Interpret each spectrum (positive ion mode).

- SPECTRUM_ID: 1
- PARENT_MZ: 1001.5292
197.1263  13
215.1379  13 = C10H19N2O3+
292.1279  22
310.2122  12
421.1703  29
581.3655  57
582.3678  21
617.2932  29
710.4067  13
730.3771  44
731.3800  19
787.3973  36
788.4015  15
1001.5284  100 = C47H73N10O14+ (precursor)
Call: C47H73N10O14+; most likely C47H72N10O14 as [M+H]+. No structure assigned. Retention 254 s.
Structure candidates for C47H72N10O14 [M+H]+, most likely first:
CC(C)CC(NC(=O)C(NC(=O)C1CCCN1C(=O)C(CCC(=O)O)NC(=O)C(CCC(N)=O)NC(=O)C(N)Cc1ccc(O)cc1)C(C)C)C(=O)NCC(=O)N1CCCC1C(=O)NC(C(=O)O)C(C)C: 0.43
none of these: 0.57

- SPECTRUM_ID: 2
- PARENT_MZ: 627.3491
127.0867  5 = C6H11N2O+
155.0813  25 = C7H11N2O2+
217.1347  22
229.1552  88
230.1590  11
245.1281  17 = C14H17N2O2+
286.1765  39
287.1790  6
337.2249  5 = C22H29N2O+
383.2285  100
384.2321  21
399.2022  7 = C21H27N4O4+
530.2983  9
627.3510  21 = C32H47N6O7+ (precursor)
Call: Likely Isoleucine, L-prolyl-phenylalanyl-prolylglycyl-prolyl-, CCC(C)C(NC(=O)C1CCCN1C(=O)CNC(=O)C1CCCN1C(=O)C(Cc1ccccc1)NC(=O)C1CCCN1)C(=O)O or a close isomer (C32H46N6O7, [M+H]+). Class: Polypeptides. Retention 256 s.
Structure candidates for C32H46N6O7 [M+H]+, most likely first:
Isoleucine, L-prolyl-phenylalanyl-prolylglycyl-prolyl-, CCC(C)C(NC(=O)C1CCCN1C(=O)CNC(=O)C1CCCN1C(=O)C(Cc1ccccc1)NC(=O)C1CCCN1)C(=O)O: 0.71
CC(C)CC(NC(=O)C1CCCN1C(=O)CNC(=O)C1CCCN1C(=O)C(Cc1ccccc1)NC(=O)C1CCCN1)C(=O)O (in silico): 0.03
none of these: 0.26

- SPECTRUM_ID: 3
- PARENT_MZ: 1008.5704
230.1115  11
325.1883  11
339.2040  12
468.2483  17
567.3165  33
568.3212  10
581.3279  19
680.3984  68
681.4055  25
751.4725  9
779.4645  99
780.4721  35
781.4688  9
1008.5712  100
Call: Tentatively CCC(C)C(NC(=O)C(CCC(=O)O)NC(=O)C(CC(C)C)NC(=O)C(CCC(N)=O)NC(=O)C1CCCN1C(=O)C(N)C(C)C)C(=O)NC(C(=O)N1CCCC1C(=O)NC(CC(N)=O)C(=O)O)C(C)C or a related isomer (C46H77N11O14, [M+H]+). Retention 257 s.
Structure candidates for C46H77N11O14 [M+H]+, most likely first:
CCC(C)C(NC(=O)C(CCC(=O)O)NC(=O)C(CC(C)C)NC(=O)C(CCC(N)=O)NC(=O)C1CCCN1C(=O)C(N)C(C)C)C(=O)NC(C(=O)N1CCCC1C(=O)NC(CC(N)=O)C(=O)O)C(C)C: 0.62
none of these: 0.38

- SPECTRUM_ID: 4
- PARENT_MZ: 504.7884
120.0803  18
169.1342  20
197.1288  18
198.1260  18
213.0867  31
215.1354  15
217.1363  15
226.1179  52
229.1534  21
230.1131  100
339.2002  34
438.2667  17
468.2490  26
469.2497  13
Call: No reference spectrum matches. Formula: undetermined. By mass alone: 120.0803 C8H10N+. Commonly read as 120.0803 (phenylalanine immonium), though other structures fit. Retention 258 s.

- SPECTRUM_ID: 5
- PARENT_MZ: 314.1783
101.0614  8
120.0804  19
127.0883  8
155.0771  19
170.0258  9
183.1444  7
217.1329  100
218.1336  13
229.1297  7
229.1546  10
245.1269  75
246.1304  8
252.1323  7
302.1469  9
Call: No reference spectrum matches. Formula: undetermined. By mass alone: 120.0804 C8H10N+. Commonly read as 120.0804 (phenylalanine immonium), though other structures fit. Retention 258 s.

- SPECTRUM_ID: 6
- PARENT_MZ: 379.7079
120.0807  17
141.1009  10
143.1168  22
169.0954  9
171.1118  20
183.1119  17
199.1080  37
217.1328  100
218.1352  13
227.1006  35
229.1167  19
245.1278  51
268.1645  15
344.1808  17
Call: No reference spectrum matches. Formula: undetermined. By mass alone: 120.0807 C8H10N+. Commonly read as 120.0807 (phenylalanine immonium), though other structures fit. Retention 259 s.

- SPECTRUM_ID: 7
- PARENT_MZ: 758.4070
199.1072  9 = C9H15N2O3+
217.1332  20 = C13H17N2O+
227.1023  27
229.1172  6
245.1272  14 = C14H17N2O2+
247.1293  5
268.1649  10 = C13H22N3O3+
344.1814  100
345.1844  18
387.2394  4
491.2500  7
588.3033  35
589.3065  13
758.4109  10 = C37H56N7O10+ (precursor)
Call: C37H56N7O10+; most likely C37H55N7O10 as [M+H]+. No structure assigned. Retention 261 s.
Structure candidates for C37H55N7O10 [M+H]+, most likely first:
CC(NC(=O)C(N)C(C)C)C(=O)N1CCCC1C(=O)NC(Cc1ccccc1)C(=O)N1CCCC1C(=O)NC(CCC(=O)O)C(=O)NC(C(=O)O)C(C)C (in silico): 0.22
none of these: 0.78

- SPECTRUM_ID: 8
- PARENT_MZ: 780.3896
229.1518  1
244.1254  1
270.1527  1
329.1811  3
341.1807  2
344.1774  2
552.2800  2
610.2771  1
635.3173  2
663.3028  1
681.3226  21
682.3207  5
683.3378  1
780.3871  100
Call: C37H55N7NaO10+; most likely C37H55N7O10 as [M+Na]+. No structure assigned. Class: Carboxylic acids and derivatives. This ion alone may not settle the call. Retention 261 s.

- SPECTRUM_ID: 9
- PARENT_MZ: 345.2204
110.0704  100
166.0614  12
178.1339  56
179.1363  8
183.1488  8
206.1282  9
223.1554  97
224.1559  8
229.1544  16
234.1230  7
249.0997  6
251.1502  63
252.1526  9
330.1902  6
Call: Likely magnesium adduct ion: MgC13H34N2O5Na+. Retention 264 s.

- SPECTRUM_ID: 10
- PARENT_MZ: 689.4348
110.0700  10 = C5H8N3+
183.1487  19 = C10H19N2O+
211.1441  21 = C11H19N2O2+
223.1544  30
229.1545  100 = C11H21N2O3+
230.1578  11
249.0961  13
251.1500  44
331.1626  12
362.1850  13
428.2150  21
439.2927  24
461.2852  11
689.4384  29 = C34H57N8O7+ (precursor)
Call: Tentatively CC(C)CC(N)C(=O)NC(Cc1cnc[nH]1)C(=O)NC(CC(C)C)C(=O)N1CCCC1C(=O)NC(CC(C)C)C(=O)N1CCCC1C(=O)O or a related isomer (C34H56N8O7, [M+H]+). Class: Polypeptides. Retention 264 s.
Structure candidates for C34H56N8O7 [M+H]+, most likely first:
CC(C)CC(N)C(=O)NC(Cc1cnc[nH]1)C(=O)NC(CC(C)C)C(=O)N1CCCC1C(=O)NC(CC(C)C)C(=O)N1CCCC1C(=O)O: 0.07
CC(C)CC(NC(=O)C1CCCN1C(=O)C(CC(C)C)NC(=O)C1CCCN1C(=O)C(CC(C)C)NC(=O)C(N)Cc1cnc[nH]1)C(=O)O: 0.04
none of these: 0.89

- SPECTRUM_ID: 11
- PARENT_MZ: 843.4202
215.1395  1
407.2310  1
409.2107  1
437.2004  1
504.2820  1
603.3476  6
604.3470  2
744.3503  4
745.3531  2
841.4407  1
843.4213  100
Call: C38H60N8NaO12+; most likely C38H60N8O12 as [M+Na]+. No structure assigned. This ion alone may not settle the call. Retention 267 s.

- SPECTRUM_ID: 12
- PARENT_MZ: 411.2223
102.0550  8 = C4H8NO2+
127.0856  14 = C6H11N2O+
155.0802  22 = C7H11N2O2+
167.0803  23 = C8H11N2O2+
169.1324  100 = C9H17N2O+
170.1378  11
195.0766  17
197.1275  48 = C10H17N2O2+
213.0885  12
215.1392  51
272.1602  14
338.1351  15
367.2343  21
409.2114  8
Call: [M+H]+ of C23H27FN4O2, probably Famitinib, CCN(CC)CCN1CCc2[nH]c(C=C3C(=O)Nc4ccc(F)cc43)c(C)c2C1=O. A better scan would help confirm this. Retention 267 s.
Structure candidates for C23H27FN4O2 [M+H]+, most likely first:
Famitinib, CCN(CC)CCN1CCc2[nH]c(C=C3C(=O)Nc4ccc(F)cc43)c(C)c2C1=O: 0.72
none of these: 0.28

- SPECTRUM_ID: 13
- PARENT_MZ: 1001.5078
230.1115  11
261.1224  2 = C14H17N2O3+
337.2199  9
338.2264  2
365.2160  12
594.3217  24
595.3256  6
741.3842  5
744.4095  3
772.4004  7
773.4117  5
984.4822  4 = C50H66N9O12+
985.4932  2
1001.5071  100 = C50H69N10O12+ (precursor)
Call: Tentatively CCC(C)C(NC(=O)C1CCCN1C(=O)CNC(=O)C1CCCN1C(=O)C(Cc1ccccc1)NC(=O)C1CCCN1C(=O)C(N)Cc1ccc(O)cc1)C(=O)N1CCCC1C(=O)NC(CC(N)=O)C(=O)O or a related isomer (C50H68N10O12, [M+H]+). Retention 271 s.
Structure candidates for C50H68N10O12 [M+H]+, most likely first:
CCC(C)C(NC(=O)C1CCCN1C(=O)CNC(=O)C1CCCN1C(=O)C(Cc1ccccc1)NC(=O)C1CCCN1C(=O)C(N)Cc1ccc(O)cc1)C(=O)N1CCCC1C(=O)NC(CC(N)=O)C(=O)O: 0.38
none of these: 0.62

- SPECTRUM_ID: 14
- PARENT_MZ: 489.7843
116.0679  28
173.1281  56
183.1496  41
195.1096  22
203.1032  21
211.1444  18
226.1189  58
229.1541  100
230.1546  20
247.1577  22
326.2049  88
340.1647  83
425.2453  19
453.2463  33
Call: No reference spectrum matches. Formula: undetermined. Retention 273 s.

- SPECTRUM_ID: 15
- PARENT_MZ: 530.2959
120.0812  5 = C8H10N+
127.0872  20 = C6H11N2O+
132.1036  3
155.0810  41 = C7H11N2O2+
169.0965  3
183.1471  5 = C10H19N2O+
186.1232  4 = C8H16N3O2+
217.1336  9 = C13H17N2O+
229.1542  100 = C11H21N2O3+
230.1587  13
245.1279  3
284.1280  13 = C17H18NO3+
302.1519  8
397.2055  4 = C18H29N4O6+
Call: Tentatively CCC(C)C(NC(=O)C1CCCN1C(=O)C(Cc1ccccc1)NC(=O)C1CCCN1C(=O)CN)C(=O)O or a related isomer (C27H39N5O6, [M+H]+). Retention 276 s.
Structure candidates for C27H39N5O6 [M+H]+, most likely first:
CCC(C)C(NC(=O)C1CCCN1C(=O)C(Cc1ccccc1)NC(=O)C1CCCN1C(=O)CN)C(=O)O: 0.29
CC(C)CC(NC(=O)C1CCCN1C(=O)C(Cc1ccccc1)NC(=O)C1CCCN1C(=O)CN)C(=O)O: 0.17
none of these: 0.54

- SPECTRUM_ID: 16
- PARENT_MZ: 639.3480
132.0795  24 = C9H10N+
169.1343  28
185.1635  20 = C10H21N2O+
197.1310  21 = C15H17+
201.1373  54 = C13H17N2+
229.1536  100 = C11H21N2O3+
244.1284  45 = C10H18N3O4+
257.1291  65
310.2135  19 = C21H28NO+
326.2020  20 = C11H28N5O6+
395.2259  16
411.2064  22 = C20H31N2O7+
542.2999  16
639.3513  37 = C33H47N6O7+ (precursor)
Call: C33H47N6O7+; most likely C33H46N6O7 as [M+H]+. No structure assigned. Retention 276 s.

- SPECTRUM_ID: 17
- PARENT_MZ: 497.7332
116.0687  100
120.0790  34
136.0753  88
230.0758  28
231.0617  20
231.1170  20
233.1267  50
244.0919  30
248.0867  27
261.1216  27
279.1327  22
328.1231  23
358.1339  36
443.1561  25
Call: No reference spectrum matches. Formula: undetermined. By mass alone: 116.0687 C5H10NO2+. Retention 277 s.

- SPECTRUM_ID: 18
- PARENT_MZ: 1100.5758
230.1131  11
245.1270  6 = C14H17N2O2+
337.2227  16
365.2190  29
366.2209  7
594.3232  85
595.3267  28
596.3301  5
609.3411  10
838.4432  31
839.4487  14
871.4711  15
872.4745  6
1100.5726  100 = C55H78N11O13+ (precursor)
Call: Ion formula C55H78N11O13+; adduct and structure open. Retention 281 s.

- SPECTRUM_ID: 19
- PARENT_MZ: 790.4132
120.0800  6 = C8H10N+
155.0810  11 = C7H11N2O2+
217.1323  7 = C13H17N2O+
229.1539  58 = C11H21N2O3+
233.1273  14 = C13H17N2O2+
245.1243  9
261.1228  11 = C14H17N2O3+
286.1743  23
383.2287  91
384.2330  19
408.1931  8
530.2947  14
627.3478  9
790.4144  100 = C41H56N7O9+ (precursor)
Call: Likely CCC(C)C(NC(=O)C1CCCN1C(=O)CNC(=O)C1CCCN1C(=O)C(Cc1ccccc1)NC(=O)C1CCCN1C(=O)C(N)Cc1ccc(O)cc1)C(=O)O or a close isomer (C41H55N7O9, [M+H]+). Retention 288 s.
Structure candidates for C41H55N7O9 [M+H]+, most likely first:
CCC(C)C(NC(=O)C1CCCN1C(=O)CNC(=O)C1CCCN1C(=O)C(Cc1ccccc1)NC(=O)C1CCCN1C(=O)C(N)Cc1ccc(O)cc1)C(=O)O: 0.71
none of these: 0.29

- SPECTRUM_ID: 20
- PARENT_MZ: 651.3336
129.1015  6 = C6H13N2O+
153.0680  8 = C12H9+
167.0816  13 = C8H11N2O2+
184.1101  16 = C13H14N+
195.0751  8 = C9H11N2O3+
211.1468  7 = C16H19+
212.1029  50
215.1364  7
229.1553  100
230.1079  8
230.1571  23
309.1412  10
440.2499  29
441.2443  9
Call: C30H47N6O10+; most likely C30H46N6O10 as [M+H]+. No structure assigned. A better scan would help confirm this. Retention 291 s.

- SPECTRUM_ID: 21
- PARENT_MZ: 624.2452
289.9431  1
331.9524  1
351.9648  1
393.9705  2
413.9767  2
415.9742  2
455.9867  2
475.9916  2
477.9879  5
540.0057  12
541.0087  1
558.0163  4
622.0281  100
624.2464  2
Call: Ion formula C29H39N5NaO7S+; adduct and structure open. This ion alone may not settle the call. Some main peaks are unassigned, so the spectrum may be mixed. Retention 293 s.

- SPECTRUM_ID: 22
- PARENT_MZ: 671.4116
169.1318  11 = C9H17N2O+
197.1260  11
213.1597  14 = C11H21N2O2+
217.1328  16 = C13H17N2O+
245.1233  23 = C9H17N4O4+
263.1390  90 = C14H19N2O3+
310.2156  16 = C21H28NO+
342.1769  16
360.1894  17 = C19H26N3O4+
376.2184  17
459.2601  9 = C24H35N4O5+
473.2745  100 = C25H37N4O5+
474.2746  19
623.0443  10
Call: C35H55N6O7+; most likely C35H54N6O7 as [M+H]+. No structure assigned. A better scan would help confirm this. Retention 295 s.
Structure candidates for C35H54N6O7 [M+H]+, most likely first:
CC(C)CC(NC(=O)C(Cc1ccccc1)NC(=O)C1CCCN1C(=O)C1CCCN1C(=O)C(NC(=O)C(N)C(C)C)C(C)C)C(=O)O: 0.11
CC(C)CC(NC(=O)C1CCCN1C(=O)C(Cc1ccccc1)NC(=O)C1CCCN1C(=O)C(NC(=O)C(N)C(C)C)C(C)C)C(=O)O (in silico): 0.04
none of these: 0.85

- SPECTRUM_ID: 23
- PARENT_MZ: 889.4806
217.1334  8 = C13H17N2O+
229.1546  26 = C11H21N2O3+
235.1435  4 = C13H19N2O2+
245.1272  11 = C14H17N2O2+
263.1387  10 = C14H19N2O3+
286.1748  11
360.1907  6
383.2292  100
384.2329  19
399.2037  6
530.3008  4
627.3500  39
628.3547  12
889.4806  30 = C46H65N8O10+ (precursor)
Call: Tentatively CCC(C)C(NC(=O)C1CCCN1C(=O)CNC(=O)C1CCCN1C(=O)C(Cc1ccccc1)NC(=O)C1CCCN1C(=O)C(Cc1ccc(O)cc1)NC(=O)C(N)C(C)C)C(=O)O or a related isomer (C46H64N8O10, [M+H]+). Class: Carboxylic acids and derivatives. Retention 296 s.
Structure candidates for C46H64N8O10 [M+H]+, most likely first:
CCC(C)C(NC(=O)C1CCCN1C(=O)CNC(=O)C1CCCN1C(=O)C(Cc1ccccc1)NC(=O)C1CCCN1C(=O)C(Cc1ccc(O)cc1)NC(=O)C(N)C(C)C)C(=O)O: 0.38
none of these: 0.62

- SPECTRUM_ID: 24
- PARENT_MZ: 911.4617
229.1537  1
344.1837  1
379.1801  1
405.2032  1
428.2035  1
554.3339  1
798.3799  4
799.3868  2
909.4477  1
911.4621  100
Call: Tentatively CCC(C)C(NC(=O)C1CCCN1C(=O)CNC(=O)C1CCCN1C(=O)C(Cc1ccccc1)NC(=O)C1CCCN1C(=O)C(Cc1ccc(O)cc1)NC(=O)C(N)C(C)C)C(=O)O or a related isomer (C46H64N8O10, [M+Na]+). This ion alone may not settle the call. Retention 298 s.

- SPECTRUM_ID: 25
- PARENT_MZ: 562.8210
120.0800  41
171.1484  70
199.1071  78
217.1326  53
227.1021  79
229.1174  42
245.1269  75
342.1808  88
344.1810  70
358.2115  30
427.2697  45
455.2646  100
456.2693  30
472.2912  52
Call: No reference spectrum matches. Formula: undetermined. By mass alone: 120.0800 C8H10N+. Commonly read as 120.0800 (phenylalanine immonium), though other structures fit. Retention 299 s.

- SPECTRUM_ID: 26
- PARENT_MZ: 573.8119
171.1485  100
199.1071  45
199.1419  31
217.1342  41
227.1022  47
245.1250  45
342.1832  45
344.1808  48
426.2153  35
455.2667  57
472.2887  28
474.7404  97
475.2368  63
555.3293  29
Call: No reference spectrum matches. Formula: undetermined. Retention 302 s.

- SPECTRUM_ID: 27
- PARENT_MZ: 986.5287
245.1273  15 = C14H17N2O2+
337.2209  28
338.2279  9
365.2193  39
366.2155  13
383.2325  15
480.2786  100
481.2839  23
609.3431  16
627.3458  15
724.4041  42
725.4036  16
871.4722  9
986.5278  91 = C51H72N9O11+ (precursor)
Call: Tentatively CCC(C)C(NC(=O)C1CCCN1C(=O)CNC(=O)C1CCCN1C(=O)C(Cc1ccccc1)NC(=O)C1CCCN1C(=O)C(Cc1ccc(O)cc1)NC(=O)C(N)C(C)C)C(=O)N1CCCC1C(=O)O or a related isomer (C51H71N9O11, [M+H]+). Retention 305 s.
Structure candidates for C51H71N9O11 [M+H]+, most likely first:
CCC(C)C(NC(=O)C1CCCN1C(=O)CNC(=O)C1CCCN1C(=O)C(Cc1ccccc1)NC(=O)C1CCCN1C(=O)C(Cc1ccc(O)cc1)NC(=O)C(N)C(C)C)C(=O)N1CCCC1C(=O)O: 0.51
CC(C)CC(NC(=O)C1CCCN1C(=O)CNC(=O)C1CCCN1C(=O)C(Cc1ccccc1)NC(=O)C1CCCN1C(=O)C(Cc1ccc(O)cc1)NC(=O)C(N)C(C)C)C(=O)N1CCCC1C(=O)O (in silico): 0.03
none of these: 0.46

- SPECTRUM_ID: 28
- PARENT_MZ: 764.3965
147.0741  21
217.1334  15 = C13H17N2O+
244.1288  100
245.1063  11
245.1287  21 = C14H17N2O2+
263.1371  11 = C14H19N2O3+
279.1291  14 = C9H19N4O6+
302.1537  19
326.2044  15
337.2179  12
357.2156  9 = C21H29N2O3+
360.1918  18
365.2282  9
514.2860  9
Call: Tentative composition C39H54N7O9+. This ion alone may not settle the call. Retention 307 s.

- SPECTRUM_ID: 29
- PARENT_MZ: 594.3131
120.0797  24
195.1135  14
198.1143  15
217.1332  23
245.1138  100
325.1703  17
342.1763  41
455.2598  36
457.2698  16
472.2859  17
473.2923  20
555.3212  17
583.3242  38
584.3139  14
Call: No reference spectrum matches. Formula: undetermined. Retention 316 s.

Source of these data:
Source: Staphylococcus aureus
Mass spectrometer: impact
Sample metadata: strain: TCH1516; time: 0.5 h; medium: RPMI + 10% LB; method: positive polarity, MS2
Dataset: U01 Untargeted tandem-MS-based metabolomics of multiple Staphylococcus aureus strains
